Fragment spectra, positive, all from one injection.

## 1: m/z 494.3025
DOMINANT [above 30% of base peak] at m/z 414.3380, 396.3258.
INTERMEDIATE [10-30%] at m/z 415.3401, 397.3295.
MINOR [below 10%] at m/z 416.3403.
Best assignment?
Likely formula C27H43NO5S ([M+H]+, ion C27H44NO5S+). RT 253 s.
Assigned peaks: 396.3258 C27H42NO+; 414.3380 C27H44NO2+

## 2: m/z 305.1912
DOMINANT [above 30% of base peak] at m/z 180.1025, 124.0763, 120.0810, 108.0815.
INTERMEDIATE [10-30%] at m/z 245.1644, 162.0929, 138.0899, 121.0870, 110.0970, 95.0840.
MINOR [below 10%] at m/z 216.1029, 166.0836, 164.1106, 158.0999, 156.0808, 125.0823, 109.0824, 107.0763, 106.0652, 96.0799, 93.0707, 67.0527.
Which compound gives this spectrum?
Best ion formula, uncertain: C17H25N2O3+. RT 222 s.
Assigned peaks: 67.0527 C5H7+; 93.0707 C7H9+; 95.0840 C7H11+; 96.0799 C6H10N+; 106.0652 C7H8N+; 108.0815 C7H10N+; 110.0970 C7H12N+; 120.0810 C8H10N+; 121.0870 C5H13O3+; 124.0763 C7H10NO+; 138.0899 C8H12NO+; 156.0808 C11H10N+; 166.0836 C9H12NO2+; 180.1025 C10H14NO2+; 216.1029 C13H14NO2+; 245.1644 C15H21N2O+

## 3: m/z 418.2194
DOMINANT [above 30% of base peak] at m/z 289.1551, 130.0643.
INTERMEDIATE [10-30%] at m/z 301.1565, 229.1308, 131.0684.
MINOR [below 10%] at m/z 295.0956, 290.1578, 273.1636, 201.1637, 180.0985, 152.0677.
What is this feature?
Likely formula C25H27N3O3 ([M+H]+, ion C25H28N3O3+). RT 327 s.
Assigned peaks: 130.0643 C9H8N+; 201.1637 C15H21+; 229.1308 C14H17N2O+; 273.1636 C21H21+

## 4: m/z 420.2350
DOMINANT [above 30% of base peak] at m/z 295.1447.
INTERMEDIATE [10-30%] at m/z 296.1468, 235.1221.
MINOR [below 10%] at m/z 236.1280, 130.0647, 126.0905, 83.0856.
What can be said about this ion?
Best ion formula, uncertain: C25H30N3O3+. A better scan would help confirm this. RT 243 s.
Assigned peaks: 83.0856 C6H11+; 126.0905 C7H12NO+; 130.0647 C9H8N+; 235.1221 C16H15N2+; 236.1280 C13H18NO3+

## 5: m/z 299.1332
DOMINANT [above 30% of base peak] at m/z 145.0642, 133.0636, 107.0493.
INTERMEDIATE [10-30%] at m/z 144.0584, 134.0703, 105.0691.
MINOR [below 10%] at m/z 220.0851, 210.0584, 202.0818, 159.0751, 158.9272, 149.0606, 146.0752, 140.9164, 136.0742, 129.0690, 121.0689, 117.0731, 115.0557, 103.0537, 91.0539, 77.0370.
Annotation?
Likely formula C18H18O4 ([M+H]+, ion C18H19O4+). RT 269 s.
Assigned peaks: 77.0370 C6H5+; 91.0539 C7H7+; 103.0537 C8H7+; 105.0691 C8H9+; 107.0493 C7H7O+; 129.0690 C10H9+; 133.0636 C9H9O+; 145.0642 C10H9O+; 149.0606 C9H9O2+

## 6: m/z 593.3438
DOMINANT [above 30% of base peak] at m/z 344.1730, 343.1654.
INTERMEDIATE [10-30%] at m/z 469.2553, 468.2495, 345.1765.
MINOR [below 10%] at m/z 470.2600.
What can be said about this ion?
Likely formula C33H44N4O6 ([M+H]+, ion C33H45N4O6+). Likely class: Tetrapyrroles and derivatives. RT 246 s.
Assigned peaks: 344.1730 C22H22N3O+; 469.2553 C28H37O6+
Structure candidates for C33H44N4O6 [M+H]+, most likely first: CCC1=C(C)C(=O)NC1CC1=NC(=Cc2[nH]c(CC3NC(=O)C(CC)C3C)c(C)c2CCC(=O)O)C(CCC(=O)O)=C1C (in silico) (0.12); CCC=C(C)C(Cc1[nH]c(C=C2N=C(CC3NC(=O)C(C)=C3CC)C(C)=C2CCC(=O)O)c(CCC(=O)O)c1C)NC=O (0.04); none of these (0.84)

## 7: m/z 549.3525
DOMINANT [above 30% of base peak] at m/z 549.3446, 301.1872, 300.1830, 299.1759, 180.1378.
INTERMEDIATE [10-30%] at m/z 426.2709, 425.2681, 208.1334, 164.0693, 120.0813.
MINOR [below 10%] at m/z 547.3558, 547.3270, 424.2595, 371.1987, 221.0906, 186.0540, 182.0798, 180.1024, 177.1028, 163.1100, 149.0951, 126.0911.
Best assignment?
Likely formula C32H44N4O4 ([M+H]+, ion C32H45N4O4+). A better scan would help confirm this. RT 275 s.
Assigned peaks: 120.0813 C8H10N+; 126.0911 C7H12NO+; 149.0951 C10H13O+; 163.1100 C11H15O+; 164.0693 C9H10NO2+; 177.1028 C10H13N2O+; 180.1024 C10H14NO2+; 180.1378 C11H18NO+; 182.0798 C9H12NO3+; 186.0540 C11H8NO2+; 208.1334 C12H18NO2+; 221.0906 C11H13N2O3+; 425.2681 C27H37O4+; 426.2709 C25H36N3O3+; 549.3446 C32H45N4O4+ precursor

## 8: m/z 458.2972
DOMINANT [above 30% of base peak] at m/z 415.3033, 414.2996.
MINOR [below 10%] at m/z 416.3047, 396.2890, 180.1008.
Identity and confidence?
Best ion formula, uncertain: C27H40NO5+. RT 234 s.
Assigned peaks: 180.1008 C10H14NO2+; 396.2890 C26H38NO2+; 414.2996 C26H40NO3+

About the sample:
Organism: Homo sapiens
Acquired on: maXis
Preparation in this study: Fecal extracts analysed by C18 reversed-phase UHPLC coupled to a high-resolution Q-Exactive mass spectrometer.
Clinical group: healthy
Material: feces
Dataset: IBD Severity Part 2 Human Samples
Keywords: Human, IBD, Fecal, Serum
